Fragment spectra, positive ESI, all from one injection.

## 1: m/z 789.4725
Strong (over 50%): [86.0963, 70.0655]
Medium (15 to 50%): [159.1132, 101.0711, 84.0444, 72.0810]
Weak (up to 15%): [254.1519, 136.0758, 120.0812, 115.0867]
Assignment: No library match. No confident formula. By mass alone: 86.0963 C5H12N+, 72.0810 C4H10N+, 70.0655 C4H8N+. Commonly read as 86.0963 (leucine or isoleucine immonium), 70.0655 (proline immonium), though other structures fit. Observed at 3.2 min.

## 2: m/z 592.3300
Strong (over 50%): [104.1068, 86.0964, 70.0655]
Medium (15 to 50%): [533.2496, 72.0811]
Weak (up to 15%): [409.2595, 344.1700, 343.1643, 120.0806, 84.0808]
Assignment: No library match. No confident formula. By mass alone: 104.1068 C5H14NO+, 86.0964 C5H12N+, 70.0655 C4H8N+. Commonly read as 104.1068 (choline), 86.0964 (leucine or isoleucine immonium), 70.0655 (proline immonium), though other structures fit. Observed at 3.7 min.

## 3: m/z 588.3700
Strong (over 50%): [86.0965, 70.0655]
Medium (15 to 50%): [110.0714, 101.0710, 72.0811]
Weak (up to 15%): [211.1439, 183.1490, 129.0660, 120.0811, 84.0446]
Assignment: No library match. No confident formula. By mass alone: 110.0714 C5H8N3+, 86.0965 C5H12N+, 70.0655 C4H8N+. Commonly read as 110.0714 (histidine immonium), 86.0965 (leucine or isoleucine immonium), 70.0655 (proline immonium), though other structures fit. Observed at 3.7 min.

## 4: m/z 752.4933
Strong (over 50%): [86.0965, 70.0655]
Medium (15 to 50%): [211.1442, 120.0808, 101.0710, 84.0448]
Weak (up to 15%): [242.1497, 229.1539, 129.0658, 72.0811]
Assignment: C37H66N7O9+; most likely C37H65N7O9 as [M+H]+. No structure assigned. Class: Polypeptides. This scan alone may not settle the call. Confidence 0.84. Observed at 3.7 min.

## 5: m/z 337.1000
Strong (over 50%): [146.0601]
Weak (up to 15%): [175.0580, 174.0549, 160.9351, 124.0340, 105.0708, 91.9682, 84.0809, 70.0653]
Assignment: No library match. Ranked ion formulas (unconfirmed): C19H17N2O2S+ (84% of fragment height). By mass alone: 84.0809 C5H10N+, 70.0653 C4H8N+. Observed at 3.8 min.

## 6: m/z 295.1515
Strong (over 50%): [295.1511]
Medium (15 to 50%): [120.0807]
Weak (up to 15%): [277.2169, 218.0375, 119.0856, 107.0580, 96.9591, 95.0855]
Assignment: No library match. No confident formula. By mass alone: 120.0807 C8H10N+, 119.0856 C9H11+, 95.0855 C7H11+. Commonly read as 120.0807 (phenylalanine immonium), though other structures fit. Observed at 3.8 min.

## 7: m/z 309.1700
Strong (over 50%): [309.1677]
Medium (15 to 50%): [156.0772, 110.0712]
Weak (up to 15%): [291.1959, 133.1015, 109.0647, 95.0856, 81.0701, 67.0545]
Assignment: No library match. No confident formula. By mass alone: 133.1015 C10H13+, 110.0712 C5H8N3+, 81.0701 C6H9+. Commonly read as 110.0712 (histidine immonium), though other structures fit. Observed at 4.0 min.

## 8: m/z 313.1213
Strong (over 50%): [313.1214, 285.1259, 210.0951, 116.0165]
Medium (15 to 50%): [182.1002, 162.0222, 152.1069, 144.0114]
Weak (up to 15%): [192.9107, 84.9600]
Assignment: Tentative composition C14H21N2O4S+. This ion alone may not settle the call. Confidence 0.65. Observed at 4.3 min.

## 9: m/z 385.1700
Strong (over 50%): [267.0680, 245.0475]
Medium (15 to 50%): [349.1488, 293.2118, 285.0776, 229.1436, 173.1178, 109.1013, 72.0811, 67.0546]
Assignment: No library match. No confident formula. Mass differences fit 2 H2O to 349.1488. By mass alone: 109.1013 C8H13+, 72.0811 C4H10N+, 67.0546 C5H7+. Observed at 4.4 min.

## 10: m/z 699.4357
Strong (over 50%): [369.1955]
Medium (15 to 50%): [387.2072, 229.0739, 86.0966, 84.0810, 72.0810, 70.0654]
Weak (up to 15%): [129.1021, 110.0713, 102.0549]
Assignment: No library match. No confident formula. By mass alone: 86.0966 C5H12N+, 84.0810 C5H10N+, 72.0810 C4H10N+. Commonly read as 86.0966 (leucine or isoleucine immonium), 84.0810 (lysine or pipecolate immonium), though other structures fit. Observed at 4.4 min.

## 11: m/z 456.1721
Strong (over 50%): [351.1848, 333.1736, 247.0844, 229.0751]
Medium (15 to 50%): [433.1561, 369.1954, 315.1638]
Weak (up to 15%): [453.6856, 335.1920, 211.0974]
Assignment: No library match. Ranked ion formulas (unconfirmed): C18H34NO8S2+ (78% of fragment height). Observed at 4.5 min.

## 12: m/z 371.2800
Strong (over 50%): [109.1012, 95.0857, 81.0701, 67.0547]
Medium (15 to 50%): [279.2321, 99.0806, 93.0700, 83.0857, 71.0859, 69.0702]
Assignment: Fragments: 279.2321 C18H31O2+, 109.1012 C8H13+, 95.0857 C7H11+, 81.0701 C6H9+, 71.0859 C5H11+, 67.0547 C5H7+. C21H39O5+; most likely C21H38O5 as [M+H]+. No structure assigned. Confidence 0.71. Observed at 5.1 min.

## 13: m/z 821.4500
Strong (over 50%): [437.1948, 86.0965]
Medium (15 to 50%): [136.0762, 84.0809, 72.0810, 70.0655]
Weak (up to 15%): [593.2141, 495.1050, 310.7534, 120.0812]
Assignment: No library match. No confident formula. By mass alone: 86.0965 C5H12N+, 84.0809 C5H10N+, 70.0655 C4H8N+. Commonly read as 86.0965 (leucine or isoleucine immonium), 84.0809 (lysine or pipecolate immonium), 70.0655 (proline immonium), though other structures fit. Observed at 5.6 min.

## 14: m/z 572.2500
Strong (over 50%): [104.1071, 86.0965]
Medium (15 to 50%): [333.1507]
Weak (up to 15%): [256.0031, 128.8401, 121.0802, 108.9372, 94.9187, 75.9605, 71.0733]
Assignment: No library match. No confident formula. By mass alone: 104.1071 C5H14NO+, 86.0965 C5H12N+. Commonly read as 104.1071 (choline), 86.0965 (leucine or isoleucine immonium), though other structures fit. Observed at 5.7 min.

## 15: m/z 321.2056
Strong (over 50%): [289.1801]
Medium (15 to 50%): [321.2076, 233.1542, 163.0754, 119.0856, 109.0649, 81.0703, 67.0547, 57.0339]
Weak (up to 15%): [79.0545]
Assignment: Fragments: 289.1801 C18H25O3+, 81.0703 C6H9+. Tentatively the lipid FA 18:5;O2 methyl ester (C19H28O4, [M+H]+). Confidence 0.65. Observed at 5.7 min.

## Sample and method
Source: Mus musculus
Acquired on: Q Exactive
Extract: methanol-water (1:1)
Method: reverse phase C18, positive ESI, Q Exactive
Material: stomach
Title: ABX 3D Mouse Plates 1-16
Keywords: 3DMouse
